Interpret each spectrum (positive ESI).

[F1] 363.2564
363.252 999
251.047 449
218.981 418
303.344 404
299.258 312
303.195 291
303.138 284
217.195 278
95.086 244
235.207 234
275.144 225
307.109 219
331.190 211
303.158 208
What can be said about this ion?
Low-mass fragments fit 95.086 C7H11+. tR 725 s.

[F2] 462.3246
430.298 999 C23H44NO4S+
462.321 346 C24H48NO5S+ precursor
134.027 306 C4H8NO2S+
327.289 163 C20H39O3+
95.086 134 C7H11+
430.332 125
263.237 125 C18H31O+
245.226 117 C18H29+
178.159 107 C12H20N+
83.086 92 C6H11+
109.102 87 C8H13+
303.348 87
147.117 85 C11H15+
81.070 79 C6H9+
Which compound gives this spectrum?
Ion C24H48NO5S+, likely [M+H]+ of C24H47NO5S; structure open. Estimated probability 0.86. tR 726 s.

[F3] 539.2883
239.237 999 C16H31O+
539.290 882 C25H47O10S+ precursor
313.274 542 C19H37O3+
111.044 444 C6H7O2+
191.001 429 C6H7O5S+
95.086 398 C7H11+
109.029 379 C6H5O2+
127.039 377 C6H7O3+
71.086 339 C5H11+
132.996 305 C4H5O3S+
57.071 256 C4H9+
73.029 254 C3H5O2+
81.070 229 C6H9+
85.102 228 C6H13+
Best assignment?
Tentative composition C25H47O10S+. Estimated probability 0.51. tR 727 s.

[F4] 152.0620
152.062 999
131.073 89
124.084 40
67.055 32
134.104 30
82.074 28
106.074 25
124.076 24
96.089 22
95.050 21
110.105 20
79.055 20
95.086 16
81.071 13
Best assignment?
No confident match or formula. tR 728 s.

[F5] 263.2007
263.200 999 C17H27O2+ precursor
245.154 155
121.101 129 C9H13+
235.169 118 C15H23O2+
95.086 109 C7H11+
113.096 104 C7H13O+
189.164 103 C14H21+
135.117 99 C10H15+
147.117 98 C11H15+
107.086 97 C8H11+
133.101 97 C10H13+
151.112 86 C10H15O+
217.159 85 C15H21O+
231.174 78 C16H23O+
Annotation?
Ion formula C17H27O2+; adduct and structure open. Estimated probability 1.00. tR 731 s.

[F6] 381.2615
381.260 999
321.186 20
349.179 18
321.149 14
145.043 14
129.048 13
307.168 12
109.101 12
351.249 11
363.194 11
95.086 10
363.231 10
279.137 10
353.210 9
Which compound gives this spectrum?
Ion formula C20H38NaO5+; adduct and structure open. This ion alone may not settle the call. tR 732 s.

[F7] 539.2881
239.237 999 C16H31O+
539.291 976 C25H47O10S+ precursor
313.274 599 C19H37O3+
109.029 499 C6H5O2+
191.001 489 C6H7O5S+
111.044 488 C6H7O2+
95.086 433 C7H11+
127.039 429 C6H7O3+
57.071 368 C4H9+
73.029 359 C3H5O2+
71.086 336 C5H11+
132.995 321 C4H5O3S+
109.101 318 C8H13+
85.102 308 C6H13+
Which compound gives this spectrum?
Tentative composition C25H47O10S+. Estimated probability 0.51. tR 732 s.

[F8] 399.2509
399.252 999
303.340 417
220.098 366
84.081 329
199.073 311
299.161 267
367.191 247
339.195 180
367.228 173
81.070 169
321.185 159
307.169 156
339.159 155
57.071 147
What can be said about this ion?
Low-mass fragments fit 84.081 C5H10N+, 81.070 C6H9+, 57.071 C4H9+. Commonly read as 84.081 (lysine or pipecolate immonium), though other structures fit. tR 733 s.

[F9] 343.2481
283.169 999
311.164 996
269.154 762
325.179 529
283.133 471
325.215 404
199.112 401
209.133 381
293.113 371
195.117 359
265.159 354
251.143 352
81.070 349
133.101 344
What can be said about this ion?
Low-mass fragments fit 133.101 C10H13+, 81.070 C6H9+. tR 735 s.

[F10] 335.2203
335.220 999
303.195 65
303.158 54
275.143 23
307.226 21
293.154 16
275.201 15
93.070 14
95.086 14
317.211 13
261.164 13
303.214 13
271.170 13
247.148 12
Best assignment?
Tentative composition C18H32NaO4+. tR 736 s.

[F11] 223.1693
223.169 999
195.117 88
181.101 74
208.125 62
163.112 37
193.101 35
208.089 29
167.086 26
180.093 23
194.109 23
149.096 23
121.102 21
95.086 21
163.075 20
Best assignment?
Tentative composition C14H23O2+. tR 736 s.

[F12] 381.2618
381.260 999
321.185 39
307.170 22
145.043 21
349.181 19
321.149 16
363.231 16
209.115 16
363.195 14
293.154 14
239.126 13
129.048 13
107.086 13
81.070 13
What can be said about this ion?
Tentative composition C20H38NaO5+. This ion alone may not settle the call. tR 738 s.

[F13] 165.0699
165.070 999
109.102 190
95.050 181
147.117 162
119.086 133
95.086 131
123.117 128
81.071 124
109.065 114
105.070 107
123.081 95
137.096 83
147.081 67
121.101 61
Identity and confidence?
Unknown. tR 738 s.

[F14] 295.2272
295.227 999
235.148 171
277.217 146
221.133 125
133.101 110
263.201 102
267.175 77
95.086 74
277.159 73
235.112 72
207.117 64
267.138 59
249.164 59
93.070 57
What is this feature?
Tentative composition C18H31O3+. tR 741 s.

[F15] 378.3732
378.373 999 C25H48NO+ precursor
210.222 438 C14H28N+
100.113 231 C6H14N+
86.097 117 C5H12N+
196.206 109 C13H26N+
346.203 24
292.300 24 C20H38N+
95.086 19 C7H11+
346.237 16
83.086 16
81.071 15
360.253 13
69.071 13
278.284 12
Identity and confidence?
Tentative composition C25H48NO+. Estimated probability 0.69. tR 742 s.

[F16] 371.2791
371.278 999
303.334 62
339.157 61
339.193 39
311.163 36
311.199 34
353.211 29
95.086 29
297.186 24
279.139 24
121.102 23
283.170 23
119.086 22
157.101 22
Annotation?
Tentative composition C21H39O5+. The call may need more than this one scan. tR 743 s.

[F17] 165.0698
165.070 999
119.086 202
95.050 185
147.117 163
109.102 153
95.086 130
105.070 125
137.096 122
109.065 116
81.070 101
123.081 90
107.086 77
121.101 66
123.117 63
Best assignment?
Not annotated. tR 744 s.

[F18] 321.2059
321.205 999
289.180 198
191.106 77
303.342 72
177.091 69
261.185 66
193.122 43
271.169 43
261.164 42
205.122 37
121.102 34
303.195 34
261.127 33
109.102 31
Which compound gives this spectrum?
Precursor loses H2O to 303.195, CH4O to 289.180, C2H4O2 to 261.185. Low-mass fragments fit 121.102 C9H13+, 109.102 C8H13+. tR 746 s.

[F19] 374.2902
94.066 999 C6H8N+
303.338 253
342.243 124
342.208 120
120.045 87 C7H6NO+
204.138 78 C13H18NO+
356.225 64
241.091 53
258.194 49
193.173 46
143.107 43 C8H15O2+
314.215 43
195.824 42
60.955 41
Best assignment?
Tentative composition C20H40NO5+. A better scan would help confirm this. Estimated probability 0.70. tR 749 s.
Structure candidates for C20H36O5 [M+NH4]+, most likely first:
28% PGF1alpha (LMFA03010137), CCCCCC(O)C=CC1C(O)CC(O)C1CCCCCCC(=O)O
72% other

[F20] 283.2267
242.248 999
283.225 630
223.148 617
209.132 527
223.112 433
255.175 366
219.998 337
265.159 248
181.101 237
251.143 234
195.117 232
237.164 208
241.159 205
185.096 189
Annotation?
Tentative composition C17H31O3+. A better scan would help confirm this. tR 751 s.

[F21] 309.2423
309.242 999 C19H33O3+ precursor
277.216 632 C18H29O2+
179.143 243 C12H19O+
57.071 86 C4H9+
165.128 86 C11H17O+
81.070 76 C6H9+
151.112 71 C10H15O+
249.164 64
95.086 61 C7H11+
133.101 61 C10H13+
109.102 60 C8H13+
127.112 59 C8H15O+
67.055 58 C5H7+
121.101 57 C9H13+
Identity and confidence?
Ion C19H33O3+, likely [M+H]+ of C19H32O3; structure open. Estimated probability 0.83. tR 751 s.

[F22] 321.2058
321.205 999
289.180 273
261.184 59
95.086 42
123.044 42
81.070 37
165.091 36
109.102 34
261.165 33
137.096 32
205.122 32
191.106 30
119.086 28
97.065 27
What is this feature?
Precursor loses CH4O to 289.180, C2H4O2 to 261.184. Candidate ion formulas, none certain: C19H29O4+ (score 0.78, explains 85%). If right, neutral C19H28O4, [M+H]+. Under C19H29O4+: fragment formulas: 289.180 C18H25O3+, 205.122 C13H17O2+, 191.106 C12H15O2+, 165.091 C10H13O2+, 137.096 C9H13O+, 123.044 C7H7O2+, 119.086 C9H11+, 109.102 C8H13+, 97.065 C6H9O+, 95.086 C7H11+, 81.070 C6H9+. tR 752 s.

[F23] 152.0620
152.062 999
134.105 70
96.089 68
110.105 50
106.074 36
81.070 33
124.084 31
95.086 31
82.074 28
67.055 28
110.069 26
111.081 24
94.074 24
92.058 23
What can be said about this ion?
No annotation. tR 752 s.

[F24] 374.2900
94.066 999 C6H8N+
303.337 187
342.243 71
342.206 65
255.041 51
95.086 50 C7H11+
280.119 47
83.086 45 C6H11+
356.260 43
353.008 38
72.048 38
What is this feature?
Tentative composition C20H40NO5+. A better scan would help confirm this. Estimated probability 0.69. tR 755 s.
Structure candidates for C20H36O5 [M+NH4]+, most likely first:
28% PGF1alpha (LMFA03010137), CCCCCC(O)C=CC1C(O)CC(O)C1CCCCCCC(=O)O
72% other

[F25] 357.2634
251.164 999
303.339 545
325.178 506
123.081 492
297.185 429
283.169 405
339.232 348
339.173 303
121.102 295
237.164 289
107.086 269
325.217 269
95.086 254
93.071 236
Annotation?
Tentative composition C20H37O5+. A better scan would help confirm this. tR 755 s.

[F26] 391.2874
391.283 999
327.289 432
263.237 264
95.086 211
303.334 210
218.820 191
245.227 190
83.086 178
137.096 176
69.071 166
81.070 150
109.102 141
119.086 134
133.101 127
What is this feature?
Low-mass fragments fit 137.096 C9H13O+, 133.101 C10H13+, 119.086 C9H11+, 109.102 C8H13+, 95.086 C7H11+, 83.086 C6H11+, 81.070 C6H9+, 69.071 C5H9+. Candidate ion formulas, none certain: C21H43O4S+ (score 0.29, explains 81%). tR 756 s.

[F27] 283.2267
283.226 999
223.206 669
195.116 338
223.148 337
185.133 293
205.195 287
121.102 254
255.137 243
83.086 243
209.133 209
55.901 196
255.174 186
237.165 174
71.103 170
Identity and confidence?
Tentative composition C17H31O3+. tR 757 s.

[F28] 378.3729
378.373 999 C25H48NO+ precursor
210.222 337 C14H28N+
86.097 313 C5H12N+
100.113 165 C6H14N+
196.206 84 C13H26N+
72.081 35 C4H10N+
303.331 24
69.071 18 C5H9+
83.086 15 C6H11+
95.086 14 C7H11+
248.237 12
346.238 10
266.284 10
81.071 9
What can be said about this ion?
Tentative composition C25H48NO+. Estimated probability 0.69. tR 760 s.

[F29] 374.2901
94.066 999
303.337 354
342.207 152
342.243 80
120.066 75
356.331 69
342.279 67
187.024 66
95.086 60 C7H11+
314.247 58
77.882 57
63.905 56
79.094 53
135.132 53
What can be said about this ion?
Tentative composition C20H40NO5+. This ion alone may not settle the call. Estimated probability 0.56. tR 762 s.

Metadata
Listed for the study as a whole: Synechococcus, environmental samples
Mass spectrometer: Orbitrap QExactive HF
Preparation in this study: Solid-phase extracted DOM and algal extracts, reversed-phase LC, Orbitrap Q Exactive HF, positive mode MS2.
Study design: Interlaboratory comparison of LC-MS/MS analysis of marine dissolved organic matter and algal extracts. Samples include algal extract, a marine DOM mixture, and their mixtures at different ratios, with blanks and QC.
Material: mixture of algal extract and marine DOM
Data set: DOM Interlab-LCMS 2021 - lab15
Tags: DOM, Interlab Study
Repository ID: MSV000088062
